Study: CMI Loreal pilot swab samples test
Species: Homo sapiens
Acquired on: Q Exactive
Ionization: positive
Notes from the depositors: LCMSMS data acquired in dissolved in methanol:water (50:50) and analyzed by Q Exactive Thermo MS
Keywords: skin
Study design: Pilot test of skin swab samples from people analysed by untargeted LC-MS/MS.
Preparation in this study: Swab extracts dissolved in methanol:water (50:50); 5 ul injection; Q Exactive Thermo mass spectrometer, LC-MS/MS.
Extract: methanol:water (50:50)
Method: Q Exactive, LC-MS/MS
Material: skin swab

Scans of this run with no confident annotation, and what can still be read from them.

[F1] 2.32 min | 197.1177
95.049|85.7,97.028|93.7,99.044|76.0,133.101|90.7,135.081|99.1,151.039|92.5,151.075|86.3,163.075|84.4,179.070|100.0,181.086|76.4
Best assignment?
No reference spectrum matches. Formula: undetermined. Losses from the precursor: C2H6O to 151.075, CH2O2 + H2O to 133.101. Low-mass fragments fit 135.081 C9H11O+, 133.101 C10H13+, 99.044 C5H7O2+, 97.028 C5H5O2+, 95.049 C6H7O+.

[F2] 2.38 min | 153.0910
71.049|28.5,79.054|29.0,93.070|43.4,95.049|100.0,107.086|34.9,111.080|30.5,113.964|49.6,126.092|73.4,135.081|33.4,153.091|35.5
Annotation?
C9H13O2+; most likely C9H12O2 as [M+H]+. No structure assigned.
Fragment ions: 71.049 = C4H7O+; 79.054 = C6H7+; 93.070 = C7H9+; 95.049 = C6H7O+; 107.086 = C8H11+; 111.080 = C7H11O+; 135.081 = C9H11O+; 153.091 = C9H13O2+ precursor

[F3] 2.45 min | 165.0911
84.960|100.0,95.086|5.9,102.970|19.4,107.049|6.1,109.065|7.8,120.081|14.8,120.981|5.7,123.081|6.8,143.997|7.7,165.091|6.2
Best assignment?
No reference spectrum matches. Formula: undetermined. Low-mass fragments fit 123.081 C8H11O+, 120.081 C8H10N+, 109.065 C7H9O+, 107.049 C7H7O+, 95.086 C7H11+.

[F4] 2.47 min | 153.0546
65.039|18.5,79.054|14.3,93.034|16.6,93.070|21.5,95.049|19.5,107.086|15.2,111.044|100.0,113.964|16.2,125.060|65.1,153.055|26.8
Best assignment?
C8H9O3+; most likely C8H8O3 as [M+H]+. No structure assigned.
Fragment ions: 65.039 = C5H5+; 79.054 = C6H7+; 93.034 = C6H5O+; 95.049 = C6H7O+; 111.044 = C6H7O2+; 125.060 = C7H9O2+; 153.055 = C8H9O3+ precursor
Possible structures for C8H8O3 [M+H]+ (probability): Vanillin, COc1cc(C=O)ccc1O 0.12; none of these 0.88

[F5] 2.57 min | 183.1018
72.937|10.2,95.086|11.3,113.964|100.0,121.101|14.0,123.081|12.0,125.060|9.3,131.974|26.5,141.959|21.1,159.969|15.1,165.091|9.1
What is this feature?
Ion formula probably C10H15O3+. Possibly formed in the source. Some main peaks are unassigned, so the spectrum may be mixed.

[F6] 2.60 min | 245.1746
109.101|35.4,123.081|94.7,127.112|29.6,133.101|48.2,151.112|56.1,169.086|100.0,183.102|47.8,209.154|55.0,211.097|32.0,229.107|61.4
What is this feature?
C13H25O4+; most likely C13H24O4 as [M+H]+. No structure assigned.
Fragment ions: 109.101 = C8H13+; 123.081 = C8H11O+; 127.112 = C8H15O+; 133.101 = C10H13+; 151.112 = C10H15O+; 183.102 = C10H15O3+; 209.154 = C13H21O2+

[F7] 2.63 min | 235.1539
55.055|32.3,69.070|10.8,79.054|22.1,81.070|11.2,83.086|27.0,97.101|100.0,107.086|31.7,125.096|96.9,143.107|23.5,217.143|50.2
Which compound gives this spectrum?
Tentatively the lipid MG 8:0;O (C11H22O5, [M+H]+).
Fragment ions: 55.055 = C4H7+; 69.070 = C5H9+; 79.054 = C6H7+; 81.070 = C6H9+; 83.086 = C6H11+; 97.101 = C7H13+; 107.086 = C8H11+; 125.096 = C8H13O+; 143.107 = C8H15O2+; 217.143 = C11H21O4+

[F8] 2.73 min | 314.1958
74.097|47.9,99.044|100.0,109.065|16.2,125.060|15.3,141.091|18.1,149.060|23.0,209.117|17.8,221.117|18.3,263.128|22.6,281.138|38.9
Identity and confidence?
Ion formula probably C16H28NO5+.
Fragment ions: 99.044 = C5H7O2+; 109.065 = C7H9O+; 125.060 = C7H9O2+; 141.091 = C8H13O2+; 149.060 = C9H9O2+; 209.117 = C12H17O3+; 221.117 = C13H17O3+

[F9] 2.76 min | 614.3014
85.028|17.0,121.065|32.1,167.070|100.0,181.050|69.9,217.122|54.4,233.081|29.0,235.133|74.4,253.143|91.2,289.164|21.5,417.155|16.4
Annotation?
Tentatively CC(CC=CCC(C)C(CC(=O)O)OC1OC(COC2OC(C)C(O)C(O)C2O)C(O)C(O)C1O)C(O)CC(=O)O or a related isomer (C26H44O15, [M+NH4]+).
Fragment ions: 85.028 = C4H5O2+; 121.065 = C8H9O+; 167.070 = C9H11O3+; 181.050 = C9H9O4+; 217.122 = C14H17O2+; 233.081 = C13H13O4+; 235.133 = C14H19O3+; 253.143 = C14H21O4+; 289.164 = C14H25O6+
Possible structures for C26H44O15 [M+NH4]+ (probability): CC(CC=CCC(C)C(CC(=O)O)OC1OC(COC2OC(C)C(O)C(O)C2O)C(O)C(O)C1O)C(O)CC(=O)O 0.12; none of these 0.88

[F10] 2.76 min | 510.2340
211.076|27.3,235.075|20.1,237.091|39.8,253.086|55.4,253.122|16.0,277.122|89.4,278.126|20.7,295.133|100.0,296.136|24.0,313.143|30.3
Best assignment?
C25H36NO10+; most likely C25H32O10 as [M+NH4]+. No structure assigned.
Fragment ions: 211.076 = C14H11O2+; 235.075 = C16H11O2+; 237.091 = C16H13O2+; 253.086 = C16H13O3+; 253.122 = C17H17O2+; 277.122 = C19H17O2+; 313.143 = C19H21O4+

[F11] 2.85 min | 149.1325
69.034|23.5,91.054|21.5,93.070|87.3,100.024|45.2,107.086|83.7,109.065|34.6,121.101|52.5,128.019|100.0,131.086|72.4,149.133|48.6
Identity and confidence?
Ion formula C11H17+; adduct and structure open.

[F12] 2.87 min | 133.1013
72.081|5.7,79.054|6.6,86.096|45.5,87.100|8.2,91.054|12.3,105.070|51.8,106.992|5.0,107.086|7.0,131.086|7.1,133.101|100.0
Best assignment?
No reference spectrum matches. Formula: undetermined. Losses from the precursor: C2H4 to 105.070, C3H6 to 91.054. Low-mass fragments fit 131.086 C10H11+, 107.086 C8H11+, 105.070 C8H9+, 91.054 C7H7+, 79.054 C6H7+.

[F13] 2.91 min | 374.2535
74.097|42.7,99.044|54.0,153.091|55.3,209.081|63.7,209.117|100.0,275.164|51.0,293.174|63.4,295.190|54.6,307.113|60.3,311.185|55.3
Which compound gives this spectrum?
Ion formula probably C19H36NO6+.
Fragment ions: 99.044 = C5H7O2+; 153.091 = C9H13O2+; 275.164 = C17H23O3+; 293.174 = C17H25O4+; 295.190 = C17H27O4+; 311.185 = C17H27O5+

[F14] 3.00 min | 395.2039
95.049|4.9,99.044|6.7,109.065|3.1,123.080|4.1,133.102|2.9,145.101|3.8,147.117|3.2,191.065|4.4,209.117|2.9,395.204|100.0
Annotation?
Tentatively Megastigm-5-en-4-one 9-glucoside, CC1=C(CCC(C)OC2OC(CO)C(O)C(O)C2O)C(C)(C)CCC1=O or a related isomer (C19H32O7, [M+Na]+). Likely class: Fatty Acyls. Another ion of the same compound would help confirm this.
Fragment ions: 95.049 = C6H7O+; 99.044 = C5H7O2+; 109.065 = C7H9O+; 123.080 = C8H11O+; 133.102 = C10H13+; 145.101 = C11H13+; 147.117 = C11H15+; 209.117 = C12H17O3+; 395.204 = C19H32NaO7+ precursor

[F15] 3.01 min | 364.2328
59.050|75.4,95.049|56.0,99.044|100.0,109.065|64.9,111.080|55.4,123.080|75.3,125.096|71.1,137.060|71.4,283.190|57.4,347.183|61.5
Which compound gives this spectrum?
Ion formula probably C17H34NO7+.
Fragment ions: 59.050 = C3H7O+; 95.049 = C6H7O+; 99.044 = C5H7O2+; 109.065 = C7H9O+; 111.080 = C7H11O+; 123.080 = C8H11O+; 125.096 = C8H13O+; 137.060 = C8H9O2+; 283.190 = C16H27O4+

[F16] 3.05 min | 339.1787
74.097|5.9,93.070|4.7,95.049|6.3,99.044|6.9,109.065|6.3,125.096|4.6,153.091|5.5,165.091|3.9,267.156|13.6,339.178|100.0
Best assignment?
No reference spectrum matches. Formula: undetermined. Low-mass fragments fit 165.091 C10H13O2+, 125.096 C8H13O+, 109.065 C7H9O+, 99.044 C5H7O2+, 95.049 C6H7O+, 93.070 C7H9+, 74.097 C4H12N+.

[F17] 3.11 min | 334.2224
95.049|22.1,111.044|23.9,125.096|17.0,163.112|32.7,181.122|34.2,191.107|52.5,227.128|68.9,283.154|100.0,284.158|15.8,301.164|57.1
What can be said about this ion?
Ion formula probably C16H32NO6+. Another ion of the same compound would help confirm this. Some main peaks are unassigned, so the spectrum may be mixed.

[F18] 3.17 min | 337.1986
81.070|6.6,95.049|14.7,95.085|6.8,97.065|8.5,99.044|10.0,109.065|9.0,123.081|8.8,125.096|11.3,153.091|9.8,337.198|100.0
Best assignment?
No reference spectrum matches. Candidate ion formulas, none certain: C17H30NaO5+ 0.45. Low-mass fragments fit 153.091 C9H13O2+, 125.096 C8H13O+, 123.081 C8H11O+, 109.065 C7H9O+, 99.044 C5H7O2+, 97.065 C6H9O+, 95.085 C7H11+, 95.049 C6H7O+, 81.070 C6H9+.

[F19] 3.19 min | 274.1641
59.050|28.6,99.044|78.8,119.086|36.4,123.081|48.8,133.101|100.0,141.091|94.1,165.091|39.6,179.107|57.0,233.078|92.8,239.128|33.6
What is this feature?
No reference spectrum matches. Formula: undetermined. Losses from the precursor: H2O + NH3 to 239.128. Low-mass fragments fit 141.091 C8H13O2+, 133.101 C10H13+, 123.081 C8H11O+, 119.086 C9H11+, 99.044 C5H7O2+, 59.050 C3H7O+.

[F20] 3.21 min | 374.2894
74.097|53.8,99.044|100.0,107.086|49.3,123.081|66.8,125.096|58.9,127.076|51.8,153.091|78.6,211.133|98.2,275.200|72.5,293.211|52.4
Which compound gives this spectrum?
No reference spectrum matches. Candidate ion formulas, none certain: C20H40NO5+ 0.42. Low-mass fragments fit 153.091 C9H13O2+, 127.076 C7H11O2+, 125.096 C8H13O+, 123.081 C8H11O+, 107.086 C8H11+, 99.044 C5H7O2+, 74.097 C4H12N+.

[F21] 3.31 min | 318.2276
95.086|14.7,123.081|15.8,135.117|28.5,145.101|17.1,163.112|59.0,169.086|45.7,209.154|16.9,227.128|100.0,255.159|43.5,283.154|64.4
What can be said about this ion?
C16H32NO5+; most likely C16H28O5 as [M+NH4]+. No structure assigned.
Fragment ions: 95.086 = C7H11+; 123.081 = C8H11O+; 135.117 = C10H15+; 145.101 = C11H13+; 163.112 = C11H15O+; 169.086 = C9H13O3+; 209.154 = C13H21O2+; 255.159 = C14H23O4+

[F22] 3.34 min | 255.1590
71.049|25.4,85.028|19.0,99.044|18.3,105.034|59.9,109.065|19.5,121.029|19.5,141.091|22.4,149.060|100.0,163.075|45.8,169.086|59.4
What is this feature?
C14H23O4+; most likely C14H22O4 as [M+H]+. No structure assigned.
Fragment ions: 71.049 = C4H7O+; 85.028 = C4H5O2+; 99.044 = C5H7O2+; 105.034 = C7H5O+; 109.065 = C7H9O+; 121.029 = C7H5O2+; 141.091 = C8H13O2+; 169.086 = C9H13O3+

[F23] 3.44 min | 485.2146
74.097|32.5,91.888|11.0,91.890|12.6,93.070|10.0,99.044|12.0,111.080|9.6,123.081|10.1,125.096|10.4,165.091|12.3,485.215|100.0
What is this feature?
Ion formula C25H34NaO8+; adduct and structure open. Likely class: Diarylheptanoids. Another ion of the same compound would help confirm this.
Fragment ions: 93.070 = C7H9+; 99.044 = C5H7O2+; 111.080 = C7H11O+; 123.081 = C8H11O+; 125.096 = C8H13O+; 165.091 = C10H13O2+; 485.215 = C25H34NaO8+ precursor

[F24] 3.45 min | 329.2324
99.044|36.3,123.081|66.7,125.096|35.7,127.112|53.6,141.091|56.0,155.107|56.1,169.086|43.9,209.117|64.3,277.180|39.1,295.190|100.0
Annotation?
Ion formula probably C18H33O5+.
Fragment ions: 99.044 = C5H7O2+; 123.081 = C8H11O+; 125.096 = C8H13O+; 127.112 = C8H15O+; 141.091 = C8H13O2+; 155.107 = C9H15O2+; 169.086 = C9H13O3+; 277.180 = C17H25O3+; 295.190 = C17H27O4+

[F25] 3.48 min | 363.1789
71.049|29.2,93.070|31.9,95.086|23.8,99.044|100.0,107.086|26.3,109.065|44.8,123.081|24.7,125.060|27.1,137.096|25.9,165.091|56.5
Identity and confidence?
Ion formula probably C18H28NaO6+. Another ion of the same compound would help confirm this.
Fragment ions: 71.049 = C4H7O+; 93.070 = C7H9+; 95.086 = C7H11+; 99.044 = C5H7O2+; 107.086 = C8H11+; 109.065 = C7H9O+; 123.081 = C8H11O+; 125.060 = C7H9O2+; 137.096 = C9H13O+; 165.091 = C10H13O2+

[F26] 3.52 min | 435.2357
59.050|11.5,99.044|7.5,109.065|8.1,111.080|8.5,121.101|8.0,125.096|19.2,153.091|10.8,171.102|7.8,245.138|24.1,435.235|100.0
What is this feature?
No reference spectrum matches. Formula: undetermined. Low-mass fragments fit 171.102 C9H15O3+, 153.091 C9H13O2+, 125.096 C8H13O+, 121.101 C9H13+, 111.080 C7H11O+, 109.065 C7H9O+, 99.044 C5H7O2+, 59.050 C3H7O+.

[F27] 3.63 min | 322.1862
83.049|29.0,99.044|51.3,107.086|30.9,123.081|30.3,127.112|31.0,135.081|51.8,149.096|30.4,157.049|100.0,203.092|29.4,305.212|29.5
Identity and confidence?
Ion formula probably C14H28NO7+. This spectrum alone may not be enough to confirm it.
Fragment ions: 83.049 = C5H7O+; 99.044 = C5H7O2+; 107.086 = C8H11+; 123.081 = C8H11O+; 127.112 = C8H15O+; 135.081 = C9H11O+; 149.096 = C10H13O+; 157.049 = C7H9O4+; 203.092 = C9H15O5+

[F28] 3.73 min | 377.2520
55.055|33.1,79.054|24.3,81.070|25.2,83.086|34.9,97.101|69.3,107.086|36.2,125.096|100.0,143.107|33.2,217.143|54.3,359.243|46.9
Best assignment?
Ion formula probably C19H37O7+.
Fragment ions: 55.055 = C4H7+; 79.054 = C6H7+; 81.070 = C6H9+; 83.086 = C6H11+; 97.101 = C7H13+; 107.086 = C8H11+; 125.096 = C8H13O+; 143.107 = C8H15O2+; 217.143 = C11H21O4+; 359.243 = C19H35O6+

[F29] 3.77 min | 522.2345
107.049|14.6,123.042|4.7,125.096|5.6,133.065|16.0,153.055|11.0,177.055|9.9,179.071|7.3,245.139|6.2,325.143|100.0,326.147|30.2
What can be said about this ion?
C26H36NO10+; most likely C26H32O10 as [M+NH4]+. No structure assigned.
Fragment ions: 107.049 = C7H7O+; 125.096 = C8H13O+; 133.065 = C9H9O+; 153.055 = C8H9O3+; 177.055 = C10H9O3+; 179.071 = C10H11O3+; 245.139 = C12H21O5+; 325.143 = C20H21O4+
Possible structures for C26H32O10 [M+NH4]+ (probability): Myricatomentoside I, COc1c2ccc(c1OC1OC(CO)C(O)C(O)C1O)CCCCC(=O)CCc1ccc(O)c(c1)O2 0.15; COc1cc2ccc1Oc1cc(ccc1O)CCC(OC1OC(CO)C(O)C(O)C1O)CC(=O)CC2 0.06; none of these 0.79

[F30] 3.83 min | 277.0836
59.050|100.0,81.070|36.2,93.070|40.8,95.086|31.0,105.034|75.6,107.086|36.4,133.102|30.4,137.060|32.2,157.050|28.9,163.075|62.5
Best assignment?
Ion formula probably C13H18KO4+. Another ion of the same compound would help confirm this.
Fragment ions: 59.050 = C3H7O+; 81.070 = C6H9+; 93.070 = C7H9+; 95.086 = C7H11+; 105.034 = C7H5O+; 107.086 = C8H11+; 133.102 = C10H13+; 137.060 = C8H9O2+; 157.050 = C7H9O4+; 163.075 = C10H11O2+
